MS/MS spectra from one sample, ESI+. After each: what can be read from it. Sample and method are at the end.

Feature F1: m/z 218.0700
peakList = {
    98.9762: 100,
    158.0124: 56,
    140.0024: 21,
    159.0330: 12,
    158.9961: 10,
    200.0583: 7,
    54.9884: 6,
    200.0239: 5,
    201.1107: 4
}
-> Likely calcium adduct ion: CaC7H16NO4+. tR 18.4 min.

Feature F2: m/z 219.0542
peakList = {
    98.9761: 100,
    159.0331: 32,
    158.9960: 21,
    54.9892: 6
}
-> Likely metal adduct ion. tR 18.4 min.

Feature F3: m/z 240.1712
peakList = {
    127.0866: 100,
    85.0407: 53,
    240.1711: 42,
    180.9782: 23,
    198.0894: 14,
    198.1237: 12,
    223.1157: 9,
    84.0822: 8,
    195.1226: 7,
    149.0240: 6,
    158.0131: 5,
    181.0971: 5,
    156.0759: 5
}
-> Neutral losses: C3H6 to 198.1237. By mass alone: 85.0407 C3H5N2O+. Candidate ion formulas, none certain: C12H22N3O2+, score 0.15. tR 18.5 min.

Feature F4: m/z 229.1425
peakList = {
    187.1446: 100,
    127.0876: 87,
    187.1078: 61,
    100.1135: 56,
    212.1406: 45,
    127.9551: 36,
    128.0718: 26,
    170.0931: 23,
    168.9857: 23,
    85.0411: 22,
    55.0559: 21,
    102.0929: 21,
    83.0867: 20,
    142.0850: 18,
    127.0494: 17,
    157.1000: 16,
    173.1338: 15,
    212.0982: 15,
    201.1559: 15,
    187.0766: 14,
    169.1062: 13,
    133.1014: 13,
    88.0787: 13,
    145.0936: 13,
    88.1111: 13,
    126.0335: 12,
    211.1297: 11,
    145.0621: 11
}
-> Ion formula probably C12H21O4+. This spectrum alone may not be enough to confirm it. tR 18.5 min.

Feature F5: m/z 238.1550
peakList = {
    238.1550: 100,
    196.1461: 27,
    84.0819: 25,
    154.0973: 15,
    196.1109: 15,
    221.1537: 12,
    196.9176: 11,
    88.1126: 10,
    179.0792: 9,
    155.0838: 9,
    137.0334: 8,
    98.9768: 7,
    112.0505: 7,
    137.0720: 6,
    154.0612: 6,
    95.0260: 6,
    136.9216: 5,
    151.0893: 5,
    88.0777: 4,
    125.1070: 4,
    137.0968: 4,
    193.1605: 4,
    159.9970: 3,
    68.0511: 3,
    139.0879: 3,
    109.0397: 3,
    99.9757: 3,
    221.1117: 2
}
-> By mass alone: 154.0973 C7H12N3O+, 137.0968 C9H13O+, 125.1070 C7H13N2+, 112.0505 C4H6N3O+, 109.0397 C5H5N2O+, 88.1126 C5H14N+, 84.0819 C5H10N+. Possible markers: 84.0819 (lysine or pipecolate immonium). Candidate ion formulas, none certain: C12H20N3O2+, score 0.20. tR 18.5 min.

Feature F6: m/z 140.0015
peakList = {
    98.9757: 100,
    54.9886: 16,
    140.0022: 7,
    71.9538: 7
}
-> Likely inorganic or metal-containing ion. tR 18.5 min.

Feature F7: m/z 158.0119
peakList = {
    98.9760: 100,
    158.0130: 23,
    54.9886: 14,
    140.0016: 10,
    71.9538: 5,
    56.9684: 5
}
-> Likely inorganic or metal-containing ion. tR 18.6 min.

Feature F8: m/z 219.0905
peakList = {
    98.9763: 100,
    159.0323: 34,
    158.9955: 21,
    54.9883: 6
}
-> Likely metal adduct ion. tR 18.6 min.

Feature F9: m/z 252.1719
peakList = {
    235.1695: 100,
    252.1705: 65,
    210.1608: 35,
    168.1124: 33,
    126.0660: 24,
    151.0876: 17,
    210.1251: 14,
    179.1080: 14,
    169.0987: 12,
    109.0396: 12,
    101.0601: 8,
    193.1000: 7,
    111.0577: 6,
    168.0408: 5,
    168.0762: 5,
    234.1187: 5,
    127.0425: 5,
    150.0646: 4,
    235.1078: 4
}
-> Neutral losses: C2H2O to 210.1608, C3H6 to 210.1251. By mass alone: 168.0762 C7H10N3O2+, 126.0660 C5H8N3O+, 109.0396 C5H5N2O+, 101.0601 C5H9O2+. Candidate ion formulas, none certain: C13H22N3O2+, score 0.10. tR 18.6 min.

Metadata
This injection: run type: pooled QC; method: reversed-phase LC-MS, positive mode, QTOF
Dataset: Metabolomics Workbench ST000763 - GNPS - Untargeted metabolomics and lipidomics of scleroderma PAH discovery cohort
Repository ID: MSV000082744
